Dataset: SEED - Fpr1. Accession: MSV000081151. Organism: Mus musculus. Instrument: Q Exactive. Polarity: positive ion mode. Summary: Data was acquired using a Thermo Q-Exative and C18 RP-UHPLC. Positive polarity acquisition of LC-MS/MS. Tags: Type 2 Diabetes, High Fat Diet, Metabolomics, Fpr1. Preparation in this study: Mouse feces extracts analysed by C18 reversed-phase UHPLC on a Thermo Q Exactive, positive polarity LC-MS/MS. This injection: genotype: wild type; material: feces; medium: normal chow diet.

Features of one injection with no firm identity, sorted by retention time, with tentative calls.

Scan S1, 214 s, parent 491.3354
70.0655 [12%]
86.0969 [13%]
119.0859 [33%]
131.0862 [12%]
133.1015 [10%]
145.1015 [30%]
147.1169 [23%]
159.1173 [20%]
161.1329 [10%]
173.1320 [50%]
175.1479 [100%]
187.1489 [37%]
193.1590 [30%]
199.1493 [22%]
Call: By mass alone: 173.1320 C13H17+, 161.1329 C12H17+, 159.1173 C12H15+, 147.1169 C11H15+, 145.1015 C11H13+, 133.1015 C10H13+, 131.0862 C10H11+, 119.0859 C9H11+, 86.0969 C5H12N+, 70.0655 C4H8N+. No confident formula. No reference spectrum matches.

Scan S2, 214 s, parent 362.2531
57.0703 [29%] (C4H9+)
67.0547 [46%] (C5H7+)
81.0701 [53%] (C6H9+)
95.0856 [37%] (C7H11+)
97.0647 [35%] (C6H9O+)
107.0854 [50%] (C8H11+)
109.1010 [45%] (C8H13+)
119.0856 [32%] (C9H11+)
121.1013 [49%] (C9H13+)
125.0961 [29%] (C8H13O+)
137.0965 [49%] (C9H13O+)
173.1165 [46%] (C9H17O3+ (loss of C9H19NO3))
273.1846 [51%] (C18H25O2+ (loss of H11NO4))
291.1945 [100%] (C18H27O3+ (loss of H9NO3))
Call: Tentatively delta14-9-PhytoF, CCC(O)C=CC(O)C1CC(O)C(CCCCCCCC(=O)O)O1 or a related isomer (C18H32O6, [M+NH4]+). Confidence 0.51.
Chance of each structure for C18H32O6 [M+NH4]+: 6% delta14-9-PhytoF, CCC(O)C=CC(O)C1CC(O)C(CCCCCCCC(=O)O)O1 | 5% FA 18:2+4O, CCC(O)C1CC(O)C(C=CC(O)CCCCCCCC(=O)O)O1 | 3% delta10-13-PhytoF, CCC1OC(C(O)C=CC(O)CCCCCCCC(=O)O)CC1O | 86% other

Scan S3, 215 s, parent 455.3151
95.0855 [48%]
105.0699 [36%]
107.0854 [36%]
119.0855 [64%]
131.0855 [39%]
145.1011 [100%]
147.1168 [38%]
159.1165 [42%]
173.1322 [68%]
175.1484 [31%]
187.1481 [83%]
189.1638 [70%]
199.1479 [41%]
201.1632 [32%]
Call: By mass alone: 173.1322 C13H17+, 159.1165 C12H15+, 147.1168 C11H15+, 145.1011 C11H13+, 131.0855 C10H11+, 119.0855 C9H11+, 107.0854 C8H11+, 105.0699 C8H9+, 95.0855 C7H11+. No confident formula. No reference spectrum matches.

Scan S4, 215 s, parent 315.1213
86.0966 [5%]
107.0490 [37%] (C7H7O+)
121.0650 [7%] (C8H9O+ (loss of C10H10O4))
123.0439 [22%] (C7H7O2+ (loss of C11H12O3))
133.0647 [85%] (C9H9O+ (loss of C9H10O4))
134.0680 [5%]
145.0650 [7%] (C10H9O+ (loss of C8H10O4))
149.0597 [100%] (C9H9O2+ (loss of C9H10O3))
161.0599 [6%] (C10H9O2+ (loss of C8H10O3))
165.0544 [8%] (C9H9O3+ (loss of C9H10O2))
261.0901 [5%] (C18H13O2+ (loss of 3 H2O))
279.1008 [23%] (C18H15O3+ (loss of 2 H2O))
297.1110 [15%] (C18H17O4+ (loss of H2O))
315.1220 [6%] (C18H19O5+ precursor)
Call: Tentatively 6-Hydroxyenterolactone, O=C1OCC(Cc2cccc(O)c2)C1Cc1cc(O)ccc1O or a related isomer (C18H18O5, [M+H]+). Likely class: Furanoid lignans. Confidence 0.52.
Chance of each structure for C18H18O5 [M+H]+: 26% 5-Hydroxyenterolactone, O=C1OCC(Cc2cccc(O)c2)C1Cc1cc(O)cc(O)c1 | 10% 4'-Hydroxyenterolactone, O=C1OCC(Cc2ccc(O)c(O)c2)C1Cc1cccc(O)c1 | 8% 4-Hydroxyenterolactone, O=C1OCC(Cc2cccc(O)c2)C1Cc1ccc(O)c(O)c1 | 4% 6'-Hydroxyenterolactone, O=C1OCC(Cc2cc(O)ccc2O)C1Cc1cccc(O)c1 | 4% 6-Hydroxyenterolactone, O=C1OCC(Cc2cccc(O)c2)C1Cc1cc(O)ccc1O | 48% other

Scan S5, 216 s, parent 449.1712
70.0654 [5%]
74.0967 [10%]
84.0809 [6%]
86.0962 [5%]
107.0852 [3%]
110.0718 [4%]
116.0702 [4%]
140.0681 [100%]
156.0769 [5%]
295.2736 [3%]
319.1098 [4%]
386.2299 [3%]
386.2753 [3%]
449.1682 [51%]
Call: By mass alone: 84.0809 C5H10N+, 74.0967 C4H12N+, 70.0654 C4H8N+. No confident formula. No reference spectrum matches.

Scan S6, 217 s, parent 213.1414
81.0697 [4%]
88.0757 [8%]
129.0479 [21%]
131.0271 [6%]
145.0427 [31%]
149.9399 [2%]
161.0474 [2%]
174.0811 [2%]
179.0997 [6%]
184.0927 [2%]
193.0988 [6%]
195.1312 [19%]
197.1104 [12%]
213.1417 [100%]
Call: Precursor loses H2O to 195.1312. By mass alone: 81.0697 C6H9+. No confident formula. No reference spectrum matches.

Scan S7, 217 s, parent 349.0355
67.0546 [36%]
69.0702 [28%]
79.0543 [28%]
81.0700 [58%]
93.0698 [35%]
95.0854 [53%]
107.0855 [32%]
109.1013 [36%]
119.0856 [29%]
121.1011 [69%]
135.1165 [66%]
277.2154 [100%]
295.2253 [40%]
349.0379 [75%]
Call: By mass alone: 135.1165 C10H15+, 121.1011 C9H13+, 119.0856 C9H11+, 109.1013 C8H13+, 107.0855 C8H11+, 95.0854 C7H11+, 93.0698 C7H9+, 81.0700 C6H9+, 79.0543 C6H7+, 69.0702 C5H9+, 67.0546 C5H7+. No confident formula. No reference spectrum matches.

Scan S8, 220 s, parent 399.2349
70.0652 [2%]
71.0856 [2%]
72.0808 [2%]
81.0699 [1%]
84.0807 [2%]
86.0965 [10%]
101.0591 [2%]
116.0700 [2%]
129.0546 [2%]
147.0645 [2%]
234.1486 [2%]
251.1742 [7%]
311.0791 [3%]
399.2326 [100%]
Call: By mass alone: 116.0700 C5H10NO2+, 86.0965 C5H12N+, 84.0807 C5H10N+, 81.0699 C6H9+, 72.0808 C4H10N+, 71.0856 C5H11+, 70.0652 C4H8N+. Often a marker: 86.0965 (leucine or isoleucine immonium), 84.0807 (lysine or pipecolate immonium), 70.0652 (proline immonium); isomers are possible. No confident formula. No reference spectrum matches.

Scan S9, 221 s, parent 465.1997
70.0653 [6%] (C4H8N+)
72.0811 [5%] (C4H10N+)
81.0701 [6%] (C6H9+)
84.0808 [8%] (C5H10N+)
86.0964 [6%] (C5H12N+)
109.8767 [4%]
110.0711 [33%]
116.0708 [6%] (C5H10NO2+)
120.0810 [5%] (C8H10N+)
156.0769 [26%]
156.8567 [4%]
286.0389 [5%]
322.8741 [5%]
465.1967 [100%] (C24H30N2NaO6+ precursor)
Call: C24H30N2NaO6+; most likely C24H30N2O6 as [M+Na]+. No structure assigned. Likely class: Cinnamic acids and derivatives. This ion alone may not settle the call. Confidence 0.86.

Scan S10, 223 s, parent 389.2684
86.0600 [26%]
95.0854 [22%] (C7H11+)
104.0705 [100%]
123.0803 [19%] (C8H11O+)
145.1011 [16%] (C11H13+)
159.1174 [18%] (C12H15+)
161.0596 [16%] (C10H9O2+)
211.1481 [31%] (C16H19+ (loss of C8H18O4))
252.1861 [17%] (C19H24+•)
285.1106 [27%]
327.1227 [24%]
335.2376 [18%] (C24H31O+ (loss of 3 H2O))
353.2477 [77%] (C24H33O2+ (loss of 2 H2O))
371.2573 [44%] (C24H35O3+ (loss of H2O))
Call: Tentative composition C24H37O4+. Confidence 0.74.

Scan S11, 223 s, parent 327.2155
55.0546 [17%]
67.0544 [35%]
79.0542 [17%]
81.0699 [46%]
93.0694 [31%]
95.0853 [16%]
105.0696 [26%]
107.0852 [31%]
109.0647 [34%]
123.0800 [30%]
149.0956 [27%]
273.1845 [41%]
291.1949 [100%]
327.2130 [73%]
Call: Precursor loses 2 H2O to 291.1949, 3 H2O to 273.1845. By mass alone: 107.0852 C8H11+, 105.0696 C8H9+, 95.0853 C7H11+, 93.0694 C7H9+, 81.0699 C6H9+, 79.0542 C6H7+, 67.0544 C5H7+, 55.0546 C4H7+. No confident formula. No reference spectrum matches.

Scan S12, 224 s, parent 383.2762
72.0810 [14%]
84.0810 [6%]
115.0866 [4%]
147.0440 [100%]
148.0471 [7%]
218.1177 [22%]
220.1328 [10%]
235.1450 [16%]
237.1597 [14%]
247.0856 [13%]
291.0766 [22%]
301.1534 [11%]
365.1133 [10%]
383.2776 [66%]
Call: By mass alone: 84.0810 C5H10N+, 72.0810 C4H10N+. No confident formula. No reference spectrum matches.

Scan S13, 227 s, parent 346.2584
60.0448 [100%]
81.0700 [7%] (C6H9+)
95.0854 [4%]
99.0801 [6%] (C6H11O+)
107.0853 [4%]
109.1010 [5%] (C8H13+)
123.0803 [6%] (C8H11O+)
142.1229 [4%]
160.1333 [8%] (C8H18NO2+ (loss of C10H18O3))
173.1172 [12%] (C9H17O3+ (loss of C9H19NO2))
211.1332 [10%]
275.1999 [11%] (C18H27O2+ (loss of H9NO3))
293.2095 [6%] (C18H29O3+ (loss of 2 H2O + NH3))
346.2625 [12%] (C18H36NO5+ precursor)
Call: Composition C18H36NO5+; not identified further. A better scan would help confirm this. Confidence 0.94.

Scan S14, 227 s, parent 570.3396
60.0811 [6%] (C3H10N+)
86.0964 [21%] (C5H12N+)
104.1069 [96%] (C5H14NO+)
124.9998 [6%] (C2H6O4P+)
184.0732 [100%] (C5H15NO4P+)
412.2100 [8%] (C17H35NO8P+ (loss of C9H18O2))
452.2402 [3%]
534.3185 [4%] (C26H49NO8P+ (loss of 2 H2O))
552.3255 [6%]
570.3389 [4%] (C26H53NO10P+ precursor)
Call: Tentatively the lipid LPC 18:1;O3 (C26H52NO10P, [M+H]+). Confidence 0.95.

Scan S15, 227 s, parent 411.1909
72.0809 [4%]
89.1072 [3%]
119.0492 [2%]
145.0283 [23%] (C9H5O2+)
147.0439 [37%] (C9H7O2+ coumaroyl acylium)
177.0545 [100%] (C10H9O3+ feruloyl acylium)
178.0578 [5%]
218.1175 [5%] (C13H16NO2+ (loss of C10H11NO3))
235.1440 [25%] (C13H19N2O2+ (loss of C10H8O3))
248.1285 [3%]
265.1541 [21%] (C14H21N2O3+ (loss of C9H6O2))
Call: [M+H]+ of C23H26N2O5, probably COc1cc(C=CC(=O)NCCCCNC(=O)C=Cc2ccc(O)cc2)ccc1O. Likely class: Cinnamic acids and derivatives. Confidence 0.71.
Chance of each structure for C23H26N2O5 [M+H]+: 71% COc1cc(C=CC(=O)NCCCCNC(=O)C=Cc2ccc(O)cc2)ccc1O | 4% Coumaroyl feruloylputrescine, COc1cc(C=CC(=O)N(CCCCN)C(=O)C=Cc2ccc(O)cc2)ccc1O | 25% other

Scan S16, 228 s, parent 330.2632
57.0703 [46%] (C4H9+)
60.0447 [38%] (C2H6NO+)
67.0546 [24%] (C5H7+)
81.0701 [26%] (C6H9+)
82.0651 [46%] (C5H8N+)
84.0808 [30%] (C5H10N+)
93.0699 [25%] (C7H9+)
94.0652 [24%] (C6H8N+)
105.0699 [26%] (C8H9+)
145.0280 [35%]
177.0546 [100%]
276.2315 [39%] (C18H30NO+ (loss of 3 H2O))
294.2421 [72%] (C18H32NO2+ (loss of 2 H2O))
312.2515 [25%] (C18H34NO3+ (loss of H2O))
Call: C18H36NO4+; most likely C18H35NO4 as [M+H]+. No structure assigned. Confidence 0.93.

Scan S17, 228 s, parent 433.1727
69.0699 [1%] (C5H9+)
70.0654 [1%] (C4H8N+)
72.0811 [1%] (C4H10N+)
81.0699 [1%] (C6H9+)
84.0809 [1%] (C5H10N+)
86.0965 [2%] (C5H12N+)
91.0542 [1%] (C7H7+)
109.1011 [1%] (C8H13+)
111.0284 [1%] (C2H7O5+)
116.0706 [1%] (C5H10NO2+)
120.0806 [1%] (C8H10N+)
143.0847 [1%] (C11H11+)
186.0970 [1%]
433.1723 [100%] (C23H26N2NaO5+ precursor)
Call: Tentatively COc1cc(C=CC(=O)NCCCCNC(=O)C=Cc2ccc(O)cc2)ccc1O (C23H26N2O5, [M+Na]+). Likely class: Cinnamic acids and derivatives. This ion alone may not settle the call. Confidence 0.66.

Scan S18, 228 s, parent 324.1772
67.0547 [4%] (C5H7+)
81.0699 [5%] (C6H9+)
84.0806 [4%] (C5H10N+)
95.0854 [3%]
107.0856 [4%] (C8H11+)
110.0706 [3%]
133.1015 [3%]
156.0769 [4%]
244.1337 [6%]
262.1440 [3%]
292.2025 [4%]
306.1668 [100%] (C15H25NNaO4+ (loss of H2O))
306.2039 [4%]
307.1695 [12%]
Call: Tentative composition C15H27NNaO5+. Confidence 0.60.

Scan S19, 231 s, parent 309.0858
81.0699 [2%]
206.0835 [6%]
235.0873 [2%]
263.0810 [98%] (C16H11N2O2+ (loss of CH2O2))
264.0844 [9%]
281.0913 [44%] (C16H13N2O3+ (loss of CO))
282.0946 [5%]
309.0861 [100%] (C17H13N2O4+ precursor)
Call: [M+H]+ of C17H12N2O4, probably Flazin, O=C(O)c1cc2c([nH]c3ccccc32)c(-c2ccc(CO)o2)n1. Confidence 0.75.
Chance of each structure for C17H12N2O4 [M+H]+: 75% Flazin, O=C(O)c1cc2c([nH]c3ccccc32)c(-c2ccc(CO)o2)n1 | 25% other

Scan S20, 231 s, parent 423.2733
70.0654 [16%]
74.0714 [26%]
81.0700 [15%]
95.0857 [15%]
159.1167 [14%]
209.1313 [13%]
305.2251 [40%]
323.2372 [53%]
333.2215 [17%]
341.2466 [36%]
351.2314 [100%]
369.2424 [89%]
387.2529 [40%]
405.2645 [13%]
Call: Precursor loses H2O to 405.2645, 2 H2O to 387.2529, 3 H2O to 369.2424. By mass alone: 159.1167 C12H15+, 95.0857 C7H11+, 81.0700 C6H9+, 74.0714 C2H8N3+, 70.0654 C4H8N+. Often a marker: 70.0654 (proline immonium); isomers are possible. No confident formula. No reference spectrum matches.

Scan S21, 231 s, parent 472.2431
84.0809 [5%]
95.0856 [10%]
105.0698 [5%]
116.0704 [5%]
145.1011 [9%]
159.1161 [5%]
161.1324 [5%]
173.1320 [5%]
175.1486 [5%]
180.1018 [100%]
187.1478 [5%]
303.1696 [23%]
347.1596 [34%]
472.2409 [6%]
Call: By mass alone: 173.1320 C13H17+, 145.1011 C11H13+, 95.0856 C7H11+. Ranked ion formulas (unconfirmed): C25H34N3O6+, score 0.20. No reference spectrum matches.

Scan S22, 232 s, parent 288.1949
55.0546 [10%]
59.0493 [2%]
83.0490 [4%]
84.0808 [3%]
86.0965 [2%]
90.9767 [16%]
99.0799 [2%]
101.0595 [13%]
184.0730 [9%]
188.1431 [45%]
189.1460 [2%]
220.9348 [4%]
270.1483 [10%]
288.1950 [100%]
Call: By mass alone: 84.0808 C5H10N+, 55.0546 C4H7+. No confident formula. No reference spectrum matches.

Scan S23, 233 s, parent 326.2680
67.0545 [14%] (C5H7+)
69.0701 [20%] (C5H9+)
81.0700 [24%] (C6H9+)
82.0652 [61%] (C5H8N+)
83.0856 [17%] (C6H11+)
93.0700 [23%] (C7H9+)
94.0650 [15%] (C6H8N+)
97.1010 [21%] (C7H13+)
105.0696 [14%] (C8H9+)
107.0854 [15%] (C8H11+)
109.1009 [14%] (C8H13+)
112.0755 [18%] (C6H10NO+)
290.2476 [26%] (C19H32NO+ (loss of 2 H2O))
308.2578 [100%] (C19H34NO2+ (loss of H2O))
Call: Tentatively the lipid SPB 19:3;O3 (C19H35NO3, [M+H]+). Confidence 0.74.

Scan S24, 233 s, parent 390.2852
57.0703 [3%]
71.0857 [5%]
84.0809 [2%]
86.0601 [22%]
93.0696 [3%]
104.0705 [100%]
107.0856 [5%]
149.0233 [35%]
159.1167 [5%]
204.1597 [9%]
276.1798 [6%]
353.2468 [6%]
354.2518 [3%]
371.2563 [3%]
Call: By mass alone: 104.0705 C4H10NO2+, 86.0601 C4H8NO+, 71.0857 C5H11+. No confident formula. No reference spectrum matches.

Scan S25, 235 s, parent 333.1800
79.0543 [3%]
84.0807 [3%]
109.0650 [4%]
145.1011 [4%]
149.0598 [10%] (C9H9O2+ (loss of C9H16N2O2))
228.1258 [3%]
245.1288 [6%] (C14H17N2O2+ (loss of C4H8O2))
257.1646 [100%] (C16H21N2O+ (loss of C2H4O3))
258.1678 [9%]
260.1520 [3%]
301.1539 [28%] (C17H21N2O3+ (loss of CH4O))
302.1603 [11%]
315.1967 [4%]
333.1798 [50%] (C18H25N2O4+ precursor)
Call: C18H25N2O4+; most likely C18H24N2O4 as [M+H]+. No structure assigned. Confidence 0.71.

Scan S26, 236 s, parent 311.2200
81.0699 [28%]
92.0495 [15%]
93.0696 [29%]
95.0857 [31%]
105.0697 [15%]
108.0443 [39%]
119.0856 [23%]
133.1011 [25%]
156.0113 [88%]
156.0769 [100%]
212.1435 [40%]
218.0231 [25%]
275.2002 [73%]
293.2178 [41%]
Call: Composition C18H31O4+; not identified further.

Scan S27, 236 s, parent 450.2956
67.0545 [2%]
81.0701 [2%] (C6H9+)
84.0810 [5%] (C5H10N+)
93.0452 [2%]
95.0603 [9%] (C5H7N2+)
95.0852 [2%]
107.0856 [2%]
110.0712 [53%] (C5H8N3+)
112.0869 [6%] (C5H10N3+)
119.0856 [2%] (C9H11+)
156.0767 [22%] (C6H10N3O2+)
404.2917 [22%] (C23H38N3O3+ (loss of CH2O2))
406.3056 [5%] (C23H40N3O3+ (loss of CO2))
450.2961 [100%] (C24H40N3O5+ precursor)
Call: C24H40N3O5+; most likely C24H39N3O5 as [M+H]+. No structure assigned. Likely class: Carboxylic acids and derivatives. Confidence 0.76.

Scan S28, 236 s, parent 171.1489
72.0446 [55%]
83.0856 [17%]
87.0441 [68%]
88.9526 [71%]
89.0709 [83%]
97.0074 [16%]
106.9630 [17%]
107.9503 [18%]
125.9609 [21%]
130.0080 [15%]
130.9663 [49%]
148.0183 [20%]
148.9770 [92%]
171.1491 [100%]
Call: C9H19N2O+; most likely C9H18N2O as [M+H]+. No structure assigned. Some main peaks are unassigned, so the spectrum may be mixed.

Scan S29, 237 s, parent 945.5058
85.0284 [40%] (C4H5O2+)
95.0855 [33%] (C7H11+)
97.0283 [36%] (C5H5O2+)
107.0855 [21%] (C8H11+)
109.1010 [23%] (C8H13+)
127.0389 [25%] (C6H7O3+)
133.1009 [23%] (C10H13+)
141.0180 [100%] (C6H5O4+)
149.1327 [26%] (C11H17+)
159.1166 [22%] (C12H15+)
201.1633 [22%] (C15H21+)
219.1744 [24%] (C15H23O+)
421.3466 [77%] (C30H45O+)
439.3575 [70%] (C30H47O2+)
Call: C47H77O19+; most likely C47H76O19 as [M+H]+. No structure assigned. Confidence 0.98.
Chance of each structure for C47H76O19 [M+H]+: 15% Kudzusaponin SA2, CC1(C)CC2C3=CCC4C5(C)CCC(OC6OC(C(=O)O)C(O)C(O)C6OC6OC(CO)C(O)C(O)C6O)C(C)(CO)C5CCC4(C)C3(C)CCC2(C)C(OC2OCC(O)C(O)C2O)C1O | 85% other
